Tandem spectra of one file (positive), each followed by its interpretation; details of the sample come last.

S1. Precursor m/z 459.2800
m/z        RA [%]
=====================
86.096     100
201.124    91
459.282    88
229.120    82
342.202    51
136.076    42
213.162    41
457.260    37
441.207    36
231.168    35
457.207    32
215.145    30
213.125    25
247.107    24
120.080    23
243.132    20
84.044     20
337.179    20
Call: Likely formula C21H38N4O7 ([M+H]+, ion C21H39N4O7+). This scan alone may not settle the call. (p = 0.89). Retention 2.6 min.
Fragment ions: 84.044 = C4H6NO+; 86.096 = C5H12N+; 120.080 = C8H10N+; 136.076 = C8H10NO+; 201.124 = C9H17N2O3+; 213.125 = C13H15N3+•; 229.120 = C13H15N3O+•; 247.107 = C13H15N2O3+; 342.202 = C16H28N3O5+; 459.282 = C21H39N4O7+ precursor

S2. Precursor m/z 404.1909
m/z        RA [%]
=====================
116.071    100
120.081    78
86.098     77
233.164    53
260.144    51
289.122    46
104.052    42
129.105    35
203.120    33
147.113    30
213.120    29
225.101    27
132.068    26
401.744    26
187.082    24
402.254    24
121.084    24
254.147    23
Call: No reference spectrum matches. Formula: undetermined. Fragments with one fitting formula: 147.113 C6H15N2O2+, 120.081 C8H10N+, 116.071 C5H10NO2+. Commonly read as 120.081 (phenylalanine immonium), though other structures fit. Retention 2.6 min.

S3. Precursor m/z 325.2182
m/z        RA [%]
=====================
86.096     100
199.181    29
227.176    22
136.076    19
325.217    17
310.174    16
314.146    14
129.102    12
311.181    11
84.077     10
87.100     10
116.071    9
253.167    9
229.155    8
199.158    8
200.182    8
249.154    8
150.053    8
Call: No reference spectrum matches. Formula: undetermined. Fragments with one fitting formula: 116.071 C5H10NO2+, 86.096 C5H12N+. Commonly read as 86.096 (leucine or isoleucine immonium), though other structures fit. Retention 2.6 min.

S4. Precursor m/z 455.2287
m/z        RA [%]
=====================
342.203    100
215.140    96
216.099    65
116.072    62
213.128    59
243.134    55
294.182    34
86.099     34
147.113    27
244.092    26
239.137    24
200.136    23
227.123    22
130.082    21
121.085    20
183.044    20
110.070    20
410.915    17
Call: Ion formula probably C19H36N4NaO5S+. Another ion of the same compound would help confirm this. (p = 0.64). Retention 2.7 min.
Fragment ions: 121.085 = C5H13O3+; 200.136 = C7H19N3NaO2+; 216.099 = C11H15NNaO2+; 239.137 = C10H20N2NaO3+; 244.092 = C9H14N3O5+; 342.203 = C16H28N3O5+

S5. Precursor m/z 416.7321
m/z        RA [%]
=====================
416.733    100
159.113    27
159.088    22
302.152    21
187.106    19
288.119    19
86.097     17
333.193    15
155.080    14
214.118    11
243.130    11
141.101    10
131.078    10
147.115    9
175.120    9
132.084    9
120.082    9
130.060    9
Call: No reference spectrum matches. Formula: undetermined. Fragments with one fitting formula: 86.097 C5H12N+. Commonly read as 86.097 (leucine or isoleucine immonium), though other structures fit. Retention 2.7 min.

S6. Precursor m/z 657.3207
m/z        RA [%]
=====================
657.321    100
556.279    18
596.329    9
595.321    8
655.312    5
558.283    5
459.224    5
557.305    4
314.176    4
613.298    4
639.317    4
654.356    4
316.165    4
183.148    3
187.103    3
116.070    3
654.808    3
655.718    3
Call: Ion formula probably C30H46N6NaO9+. Another ion of the same compound would help confirm this. (p = 0.73). Retention 2.7 min.
Fragment ions: 183.148 = C10H19N2O+; 314.176 = C19H24NO3+; 556.279 = C28H38N5O7+; 595.321 = C29H44N6NaO6+; 657.321 = C30H46N6NaO9+ precursor

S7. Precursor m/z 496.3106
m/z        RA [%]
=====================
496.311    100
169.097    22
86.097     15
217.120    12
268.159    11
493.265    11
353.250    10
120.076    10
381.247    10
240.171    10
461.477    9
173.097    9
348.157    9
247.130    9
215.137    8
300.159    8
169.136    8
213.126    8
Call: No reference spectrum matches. Formula: undetermined. Fragments with one fitting formula: 86.097 C5H12N+. Commonly read as 86.097 (leucine or isoleucine immonium), though other structures fit. Retention 2.7 min.

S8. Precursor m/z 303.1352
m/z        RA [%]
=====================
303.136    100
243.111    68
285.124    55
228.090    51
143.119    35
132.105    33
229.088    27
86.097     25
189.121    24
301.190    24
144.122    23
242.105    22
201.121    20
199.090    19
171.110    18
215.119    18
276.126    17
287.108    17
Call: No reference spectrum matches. Formula: undetermined. Neutral losses: H2O to 285.124. Fragments with one fitting formula: 86.097 C5H12N+. Commonly read as 86.097 (leucine or isoleucine immonium), though other structures fit. Retention 2.7 min.

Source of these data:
Species: Mus musculus
Mass spectrometer: maXis
Study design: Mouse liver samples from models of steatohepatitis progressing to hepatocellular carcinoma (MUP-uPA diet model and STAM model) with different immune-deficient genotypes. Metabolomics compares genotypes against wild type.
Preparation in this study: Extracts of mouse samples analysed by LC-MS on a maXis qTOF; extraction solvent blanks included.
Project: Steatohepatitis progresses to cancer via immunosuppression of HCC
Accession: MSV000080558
